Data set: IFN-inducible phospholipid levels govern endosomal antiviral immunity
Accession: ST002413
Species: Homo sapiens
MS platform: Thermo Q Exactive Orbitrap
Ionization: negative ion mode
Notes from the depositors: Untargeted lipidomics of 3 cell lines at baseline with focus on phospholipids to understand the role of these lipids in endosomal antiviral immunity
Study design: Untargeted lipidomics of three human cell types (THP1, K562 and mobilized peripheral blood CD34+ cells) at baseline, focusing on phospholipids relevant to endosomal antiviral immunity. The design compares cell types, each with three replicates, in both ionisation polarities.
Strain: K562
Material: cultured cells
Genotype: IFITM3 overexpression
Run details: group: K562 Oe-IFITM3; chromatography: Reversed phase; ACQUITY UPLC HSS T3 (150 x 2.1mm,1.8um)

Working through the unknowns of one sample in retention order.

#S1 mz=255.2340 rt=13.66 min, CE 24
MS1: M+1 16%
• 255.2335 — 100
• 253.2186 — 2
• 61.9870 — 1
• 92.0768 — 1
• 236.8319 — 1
Best ion formula, uncertain: C16H31O2-.

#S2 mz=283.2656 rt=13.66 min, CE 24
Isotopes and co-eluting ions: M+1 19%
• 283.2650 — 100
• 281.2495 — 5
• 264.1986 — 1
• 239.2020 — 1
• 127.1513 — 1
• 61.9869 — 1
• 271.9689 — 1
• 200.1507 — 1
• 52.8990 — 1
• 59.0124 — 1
Ion formula C18H35O2-; adduct and structure open. A better scan would help confirm this.

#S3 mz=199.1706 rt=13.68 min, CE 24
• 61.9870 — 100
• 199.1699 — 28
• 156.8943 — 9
Reads as inorganic or metal-containing ion. The spectrum may be mixed.

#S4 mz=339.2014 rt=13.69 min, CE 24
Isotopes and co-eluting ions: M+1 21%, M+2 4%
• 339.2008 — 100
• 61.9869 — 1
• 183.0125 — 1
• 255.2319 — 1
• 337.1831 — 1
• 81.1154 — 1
Best ion formula, uncertain: C19H31O3S-. A better scan would help confirm this.

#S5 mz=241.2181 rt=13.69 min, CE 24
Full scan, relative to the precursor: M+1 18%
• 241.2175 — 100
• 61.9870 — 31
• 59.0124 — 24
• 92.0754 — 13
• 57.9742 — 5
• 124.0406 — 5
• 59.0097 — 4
Best ion formula, uncertain: C15H29O2-. May be an in-source fragment.

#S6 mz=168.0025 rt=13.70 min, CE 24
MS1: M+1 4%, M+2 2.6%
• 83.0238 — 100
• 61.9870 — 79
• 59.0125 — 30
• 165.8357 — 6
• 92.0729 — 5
No annotation.

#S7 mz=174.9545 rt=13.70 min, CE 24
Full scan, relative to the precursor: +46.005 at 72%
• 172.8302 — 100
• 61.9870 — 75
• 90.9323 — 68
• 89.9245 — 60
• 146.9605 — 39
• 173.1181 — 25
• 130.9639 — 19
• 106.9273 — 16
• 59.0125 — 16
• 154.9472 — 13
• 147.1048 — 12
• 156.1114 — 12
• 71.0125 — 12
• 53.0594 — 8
Reads as inorganic or metal-containing ion.

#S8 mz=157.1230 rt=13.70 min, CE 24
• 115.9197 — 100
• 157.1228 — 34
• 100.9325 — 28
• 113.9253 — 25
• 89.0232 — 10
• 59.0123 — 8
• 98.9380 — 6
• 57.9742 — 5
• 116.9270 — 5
Best ion formula, uncertain: C9H17O2-. Much of the strong signal is not assigned to this ion. The spectrum may be mixed.

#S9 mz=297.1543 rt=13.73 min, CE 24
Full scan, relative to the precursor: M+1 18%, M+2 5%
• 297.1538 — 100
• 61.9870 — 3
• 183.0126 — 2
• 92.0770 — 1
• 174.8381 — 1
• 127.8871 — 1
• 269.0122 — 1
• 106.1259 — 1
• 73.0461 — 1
Ion formula C16H25O3S-; adduct and structure open. A better scan would help confirm this.

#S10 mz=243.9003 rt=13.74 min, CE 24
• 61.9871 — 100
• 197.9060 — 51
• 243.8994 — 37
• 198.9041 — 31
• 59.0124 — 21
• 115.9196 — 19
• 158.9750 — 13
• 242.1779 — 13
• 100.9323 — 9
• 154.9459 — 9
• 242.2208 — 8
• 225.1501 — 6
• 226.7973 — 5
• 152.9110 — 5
Reads as inorganic or metal-containing ion.

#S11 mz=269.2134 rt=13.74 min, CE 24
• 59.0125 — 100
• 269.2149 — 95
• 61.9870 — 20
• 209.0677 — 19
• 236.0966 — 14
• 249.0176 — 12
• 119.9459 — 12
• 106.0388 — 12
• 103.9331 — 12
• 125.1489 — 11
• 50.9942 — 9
Formula candidates: C16H29O3- (24% of fragment height). The spectrum may be mixed.

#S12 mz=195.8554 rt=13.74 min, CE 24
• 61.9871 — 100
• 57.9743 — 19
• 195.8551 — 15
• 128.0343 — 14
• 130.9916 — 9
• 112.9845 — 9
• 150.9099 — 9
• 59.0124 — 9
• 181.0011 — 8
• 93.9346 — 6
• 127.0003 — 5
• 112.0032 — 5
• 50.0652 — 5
Reads as inorganic or metal-containing ion.

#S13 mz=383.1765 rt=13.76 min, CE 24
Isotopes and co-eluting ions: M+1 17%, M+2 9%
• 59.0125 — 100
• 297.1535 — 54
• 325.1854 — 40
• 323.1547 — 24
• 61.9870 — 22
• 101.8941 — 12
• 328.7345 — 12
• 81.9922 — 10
Losses from the precursor: C2H4O2 to 323.1547. Formula candidates: C17H27N4O4S- (84% of fragment height).

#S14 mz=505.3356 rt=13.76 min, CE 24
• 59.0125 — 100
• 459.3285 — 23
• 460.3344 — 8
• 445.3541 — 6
Unassigned. The spectrum may be mixed.

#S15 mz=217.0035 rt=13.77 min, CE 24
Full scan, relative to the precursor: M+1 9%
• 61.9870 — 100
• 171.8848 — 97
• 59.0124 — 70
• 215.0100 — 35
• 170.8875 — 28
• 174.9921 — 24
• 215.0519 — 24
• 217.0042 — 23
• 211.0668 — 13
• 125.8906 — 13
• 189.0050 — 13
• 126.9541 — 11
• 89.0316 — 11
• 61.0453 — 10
Losses from the precursor: C2H2O to 174.9921.

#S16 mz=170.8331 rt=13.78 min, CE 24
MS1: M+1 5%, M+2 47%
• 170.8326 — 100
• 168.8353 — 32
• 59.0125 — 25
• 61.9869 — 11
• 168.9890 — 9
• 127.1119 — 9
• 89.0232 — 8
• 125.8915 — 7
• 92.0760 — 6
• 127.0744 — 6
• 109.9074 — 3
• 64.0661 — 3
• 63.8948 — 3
No annotation.

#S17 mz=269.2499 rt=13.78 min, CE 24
• 269.2495 — 100 C17H33O2- precursor
• 59.0125 — 61 C2H3O2-
• 61.9870 — 11
• 267.2318 — 10
• 250.1804 — 9
• 163.9824 — 9
• 110.1272 — 6
Best ion formula, uncertain: C17H33O2-. The spectrum may be mixed.

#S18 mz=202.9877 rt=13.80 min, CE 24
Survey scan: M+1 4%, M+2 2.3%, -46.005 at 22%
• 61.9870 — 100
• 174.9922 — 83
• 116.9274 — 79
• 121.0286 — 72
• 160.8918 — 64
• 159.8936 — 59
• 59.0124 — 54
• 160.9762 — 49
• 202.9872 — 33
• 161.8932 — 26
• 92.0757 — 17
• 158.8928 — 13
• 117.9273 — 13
Reads as inorganic or metal-containing ion. A better scan would help confirm this.

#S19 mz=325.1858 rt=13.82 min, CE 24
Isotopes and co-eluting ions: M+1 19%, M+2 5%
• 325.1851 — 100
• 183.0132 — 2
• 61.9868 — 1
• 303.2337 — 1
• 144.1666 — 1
Ion formula C18H29O3S-; adduct and structure open. A better scan would help confirm this.

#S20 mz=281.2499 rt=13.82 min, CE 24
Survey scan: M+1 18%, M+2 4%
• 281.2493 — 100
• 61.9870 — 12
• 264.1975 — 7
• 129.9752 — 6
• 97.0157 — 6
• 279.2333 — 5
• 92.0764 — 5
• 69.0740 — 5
Best ion formula, uncertain: C18H33O2-. May be an in-source fragment.

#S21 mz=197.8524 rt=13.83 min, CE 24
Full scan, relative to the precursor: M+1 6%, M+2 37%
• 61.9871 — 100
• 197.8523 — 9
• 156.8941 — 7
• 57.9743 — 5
Reads as inorganic or metal-containing ion.

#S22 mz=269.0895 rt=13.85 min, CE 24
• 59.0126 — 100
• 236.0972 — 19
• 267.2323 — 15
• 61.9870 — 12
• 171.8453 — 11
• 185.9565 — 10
Best ion formula, uncertain: C10H13N4O5-. The spectrum may be mixed.

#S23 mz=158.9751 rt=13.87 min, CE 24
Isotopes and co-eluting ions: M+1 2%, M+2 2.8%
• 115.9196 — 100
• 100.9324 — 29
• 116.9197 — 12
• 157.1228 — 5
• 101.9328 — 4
Reads as inorganic or metal-containing ion.

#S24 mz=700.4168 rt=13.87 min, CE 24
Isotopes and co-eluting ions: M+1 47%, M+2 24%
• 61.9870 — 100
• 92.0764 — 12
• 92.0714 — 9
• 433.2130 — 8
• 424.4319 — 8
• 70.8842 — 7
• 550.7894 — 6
Formula candidates: C36H63NO10P- (81% of fragment height).

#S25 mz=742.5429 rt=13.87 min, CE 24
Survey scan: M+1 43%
• 281.2490 — 100 C18H33O2-
• 92.0720 — 18 C3H10NO2-
• 697.3695 — 16
• 282.2514 — 16
• 92.0774 — 16
• 146.9649 — 15
• 742.5324 — 12 C41H77NO8P- precursor
• 305.8744 — 12
• 65.9077 — 12
• 231.2431 — 11
Best ion formula, uncertain: C41H77NO8P-.

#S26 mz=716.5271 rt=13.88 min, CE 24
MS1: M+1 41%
• 281.2481 — 100 C18H33O2-
• 255.2330 — 48 C16H31O2-
• 92.0716 — 34 C3H10NO2-
• 92.0766 — 30
• 545.2516 — 22
• 168.1393 — 19 C10H18NO-
• 452.2480 — 16
• 86.9056 — 16
Likely formula C39H76NO8P ([M-H]-, ion C39H75NO8P-). Likely class: Glycerophospholipids.

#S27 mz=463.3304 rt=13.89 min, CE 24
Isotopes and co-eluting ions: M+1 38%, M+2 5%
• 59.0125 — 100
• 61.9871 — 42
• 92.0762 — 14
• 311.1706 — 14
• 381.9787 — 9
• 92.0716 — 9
Not annotated.

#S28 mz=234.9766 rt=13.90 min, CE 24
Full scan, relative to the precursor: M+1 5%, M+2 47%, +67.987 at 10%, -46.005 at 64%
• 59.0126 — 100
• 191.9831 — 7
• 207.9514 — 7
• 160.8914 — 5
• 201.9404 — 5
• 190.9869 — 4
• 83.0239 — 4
Formula candidates: C6H4ClN2O6- (65% of fragment height). Under C6H4ClN2O6-: peaks explained: 190.9869 C5H4ClN2O4-, 83.0239 C3H3N2O-, 59.0126 C2H3O2-.

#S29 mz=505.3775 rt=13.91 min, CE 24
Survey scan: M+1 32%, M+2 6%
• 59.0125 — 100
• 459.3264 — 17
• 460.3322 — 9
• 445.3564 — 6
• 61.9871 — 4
Formula candidates: C28H49N4O4- (87% of fragment height).
